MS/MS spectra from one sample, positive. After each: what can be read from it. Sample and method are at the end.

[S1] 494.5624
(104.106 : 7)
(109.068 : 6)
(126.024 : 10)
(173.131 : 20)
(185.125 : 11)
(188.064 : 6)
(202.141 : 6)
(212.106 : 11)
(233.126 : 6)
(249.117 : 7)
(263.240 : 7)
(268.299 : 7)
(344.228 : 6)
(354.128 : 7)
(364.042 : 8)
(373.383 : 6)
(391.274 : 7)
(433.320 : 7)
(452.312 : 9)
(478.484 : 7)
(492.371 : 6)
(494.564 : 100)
Tentative composition C34H72N+. A better scan would help confirm this. It comes off at 566 s.

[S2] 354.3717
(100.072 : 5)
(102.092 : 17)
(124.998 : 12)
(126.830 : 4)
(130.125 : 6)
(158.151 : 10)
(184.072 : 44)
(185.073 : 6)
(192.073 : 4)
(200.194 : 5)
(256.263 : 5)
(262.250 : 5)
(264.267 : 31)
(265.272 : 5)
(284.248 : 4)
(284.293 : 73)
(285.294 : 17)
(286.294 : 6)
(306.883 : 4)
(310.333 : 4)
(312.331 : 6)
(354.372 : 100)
Fragments with one fitting formula: 102.092 C5H12NO+. No confident formula. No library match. It comes off at 588 s.

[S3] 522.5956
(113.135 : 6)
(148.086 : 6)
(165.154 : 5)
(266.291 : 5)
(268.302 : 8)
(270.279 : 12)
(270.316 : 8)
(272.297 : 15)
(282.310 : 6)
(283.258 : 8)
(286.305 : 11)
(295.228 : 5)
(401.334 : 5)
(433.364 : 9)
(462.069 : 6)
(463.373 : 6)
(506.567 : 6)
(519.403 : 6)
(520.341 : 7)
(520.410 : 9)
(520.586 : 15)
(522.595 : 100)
Tentative composition C36H76N+. A better scan would help confirm this. It comes off at 590 s.

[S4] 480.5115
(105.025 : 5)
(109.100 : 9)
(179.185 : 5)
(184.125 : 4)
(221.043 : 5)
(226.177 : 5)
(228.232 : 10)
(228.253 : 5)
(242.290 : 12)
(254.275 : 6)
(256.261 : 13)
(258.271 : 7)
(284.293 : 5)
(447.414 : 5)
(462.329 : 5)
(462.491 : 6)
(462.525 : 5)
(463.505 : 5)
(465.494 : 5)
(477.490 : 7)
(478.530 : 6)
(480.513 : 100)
Tentative composition C32H66NO+. It comes off at 629 s.

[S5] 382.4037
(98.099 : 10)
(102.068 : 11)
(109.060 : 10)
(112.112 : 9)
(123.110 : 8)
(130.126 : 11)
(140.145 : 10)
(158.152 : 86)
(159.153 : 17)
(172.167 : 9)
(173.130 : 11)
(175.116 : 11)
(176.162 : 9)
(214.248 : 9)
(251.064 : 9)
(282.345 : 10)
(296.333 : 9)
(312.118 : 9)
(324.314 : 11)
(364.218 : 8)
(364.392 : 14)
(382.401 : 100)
Tentative composition C25H52NO+. A better scan would help confirm this. It comes off at 640 s.

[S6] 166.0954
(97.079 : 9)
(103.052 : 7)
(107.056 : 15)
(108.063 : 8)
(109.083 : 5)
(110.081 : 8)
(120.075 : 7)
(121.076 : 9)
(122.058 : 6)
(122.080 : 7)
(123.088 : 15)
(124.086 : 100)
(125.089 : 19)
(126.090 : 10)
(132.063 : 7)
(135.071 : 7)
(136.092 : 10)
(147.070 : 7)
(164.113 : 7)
Ion C8H12N3O+, likely [M+H]+ of C8H11N3O; structure open. A better scan would help confirm this. It comes off at 644 s.
Peak assignments: 121.076 = C7H9N2+ loss of CH3NO; 124.086 = C6H10N3+ loss of C2H2O

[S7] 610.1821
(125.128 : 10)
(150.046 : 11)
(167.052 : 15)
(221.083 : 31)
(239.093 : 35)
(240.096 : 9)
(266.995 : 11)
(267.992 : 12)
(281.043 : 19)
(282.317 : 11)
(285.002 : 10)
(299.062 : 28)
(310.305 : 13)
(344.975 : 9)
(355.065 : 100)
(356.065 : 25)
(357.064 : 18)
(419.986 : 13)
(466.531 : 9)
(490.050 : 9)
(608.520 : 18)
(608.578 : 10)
Likely siloxane background ion. A better scan would help confirm this. It comes off at 674 s.

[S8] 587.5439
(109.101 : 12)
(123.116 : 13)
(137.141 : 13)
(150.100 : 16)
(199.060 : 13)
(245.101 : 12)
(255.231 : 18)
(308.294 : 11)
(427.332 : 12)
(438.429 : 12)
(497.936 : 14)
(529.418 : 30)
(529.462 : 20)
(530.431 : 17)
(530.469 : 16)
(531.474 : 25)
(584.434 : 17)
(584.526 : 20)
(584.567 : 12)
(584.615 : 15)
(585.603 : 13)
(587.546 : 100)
Tentative composition C38H71N2O2+. A better scan would help confirm this. Some main peaks are unassigned, so the spectrum may be mixed. It comes off at 676 s.

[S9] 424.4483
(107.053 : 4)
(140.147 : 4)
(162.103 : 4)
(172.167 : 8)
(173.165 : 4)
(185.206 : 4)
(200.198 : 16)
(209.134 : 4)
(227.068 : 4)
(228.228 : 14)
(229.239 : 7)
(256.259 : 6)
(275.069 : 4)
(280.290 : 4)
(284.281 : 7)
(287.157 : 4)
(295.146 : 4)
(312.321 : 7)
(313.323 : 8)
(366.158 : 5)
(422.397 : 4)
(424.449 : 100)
Tentative composition C28H58NO+. It comes off at 681 s.

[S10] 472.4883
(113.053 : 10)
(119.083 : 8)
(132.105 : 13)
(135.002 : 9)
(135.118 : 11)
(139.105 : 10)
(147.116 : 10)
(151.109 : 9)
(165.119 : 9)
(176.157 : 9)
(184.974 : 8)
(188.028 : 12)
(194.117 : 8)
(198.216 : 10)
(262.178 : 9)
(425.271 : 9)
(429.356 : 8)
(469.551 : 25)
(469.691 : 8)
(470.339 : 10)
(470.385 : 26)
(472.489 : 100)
Fragments with one fitting formula: 147.116 C11H15+. No confident formula. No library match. It comes off at 692 s.

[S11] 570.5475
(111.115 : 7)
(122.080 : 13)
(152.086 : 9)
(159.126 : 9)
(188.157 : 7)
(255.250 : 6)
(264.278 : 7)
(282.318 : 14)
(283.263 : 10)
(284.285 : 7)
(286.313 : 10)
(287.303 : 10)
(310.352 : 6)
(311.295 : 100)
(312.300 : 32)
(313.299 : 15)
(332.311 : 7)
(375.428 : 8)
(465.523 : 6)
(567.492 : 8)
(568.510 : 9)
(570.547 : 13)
Fragments with one fitting formula: 122.080 C4H12NO3+. No confident formula. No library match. It comes off at 698 s.

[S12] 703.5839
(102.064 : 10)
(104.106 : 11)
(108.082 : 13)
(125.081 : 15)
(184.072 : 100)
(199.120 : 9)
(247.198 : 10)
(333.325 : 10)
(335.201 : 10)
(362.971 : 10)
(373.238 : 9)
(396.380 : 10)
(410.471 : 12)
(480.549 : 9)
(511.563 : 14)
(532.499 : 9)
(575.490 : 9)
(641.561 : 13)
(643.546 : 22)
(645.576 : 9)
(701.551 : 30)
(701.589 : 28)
Fragments with one fitting formula: 125.081 C5H9N4+, 104.106 C5H14NO+. No confident formula. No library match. It comes off at 719 s.

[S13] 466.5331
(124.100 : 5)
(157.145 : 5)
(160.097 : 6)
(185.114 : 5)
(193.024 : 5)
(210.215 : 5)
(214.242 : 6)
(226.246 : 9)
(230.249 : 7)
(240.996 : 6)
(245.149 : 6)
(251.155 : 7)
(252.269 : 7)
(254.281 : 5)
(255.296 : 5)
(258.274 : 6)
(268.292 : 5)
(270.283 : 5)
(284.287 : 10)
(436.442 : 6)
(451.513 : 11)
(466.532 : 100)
Tentative composition C32H68N+. It comes off at 735 s.

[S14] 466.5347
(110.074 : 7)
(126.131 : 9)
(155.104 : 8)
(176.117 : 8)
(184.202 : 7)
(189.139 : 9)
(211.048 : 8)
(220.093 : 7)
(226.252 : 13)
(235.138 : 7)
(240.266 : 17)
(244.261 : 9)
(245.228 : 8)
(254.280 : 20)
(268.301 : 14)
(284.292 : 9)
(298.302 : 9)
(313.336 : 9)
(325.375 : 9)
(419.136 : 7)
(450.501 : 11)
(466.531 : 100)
Tentative composition C32H68N+. A better scan would help confirm this. It comes off at 737 s.

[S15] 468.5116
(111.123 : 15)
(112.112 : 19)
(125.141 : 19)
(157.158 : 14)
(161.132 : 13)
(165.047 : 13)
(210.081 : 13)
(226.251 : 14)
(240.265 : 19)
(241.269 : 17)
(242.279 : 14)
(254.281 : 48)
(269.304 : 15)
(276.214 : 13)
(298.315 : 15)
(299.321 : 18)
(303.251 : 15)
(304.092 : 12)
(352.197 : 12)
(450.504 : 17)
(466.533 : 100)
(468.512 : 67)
Mass differences fit H2O to 450.504. Fragments with one fitting formula: 161.132 C12H17+, 112.112 C7H14N+. No confident formula. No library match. It comes off at 742 s.

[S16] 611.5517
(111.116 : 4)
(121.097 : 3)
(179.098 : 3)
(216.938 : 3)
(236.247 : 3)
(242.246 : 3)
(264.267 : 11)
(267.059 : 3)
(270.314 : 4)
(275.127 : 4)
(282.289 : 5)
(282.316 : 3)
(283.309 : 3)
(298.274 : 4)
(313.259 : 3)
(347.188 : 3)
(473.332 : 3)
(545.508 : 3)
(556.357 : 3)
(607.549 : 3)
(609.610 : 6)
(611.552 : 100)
Fragments with one fitting formula: 111.116 C8H15+. No confident formula. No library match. It comes off at 747 s.

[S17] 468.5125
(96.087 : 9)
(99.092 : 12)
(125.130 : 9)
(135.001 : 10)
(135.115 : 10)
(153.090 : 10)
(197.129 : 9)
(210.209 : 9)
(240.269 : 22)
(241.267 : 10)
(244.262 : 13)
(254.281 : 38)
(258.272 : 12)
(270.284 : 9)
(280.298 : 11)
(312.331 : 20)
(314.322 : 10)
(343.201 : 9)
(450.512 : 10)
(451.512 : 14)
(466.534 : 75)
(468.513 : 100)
Tentative composition C31H66NO+. A better scan would help confirm this. It comes off at 763 s.

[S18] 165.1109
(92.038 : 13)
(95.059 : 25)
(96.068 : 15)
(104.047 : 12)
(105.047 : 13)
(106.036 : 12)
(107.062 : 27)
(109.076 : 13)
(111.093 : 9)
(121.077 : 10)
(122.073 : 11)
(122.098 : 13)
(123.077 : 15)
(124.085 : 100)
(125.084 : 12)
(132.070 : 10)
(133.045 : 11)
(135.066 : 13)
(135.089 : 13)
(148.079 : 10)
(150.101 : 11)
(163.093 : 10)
Tentative composition C6H14N4Na+. This spectrum alone may not be enough to confirm it. It comes off at 791 s.
Peak assignments: 95.059 = C3H8N2Na+ loss of C3H6N2; 104.047 = C5H7NNa+ loss of CH7N3; 109.076 = C6H9N2+ loss of H5N2Na; 124.085 = C6H10N3+ loss of H4NNa

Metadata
Organism listed for the study: Homo sapiens
Acquired on: maXis
This injection: dose: pH 5.5
Data set: WinCF pH Experiment Dec 2015
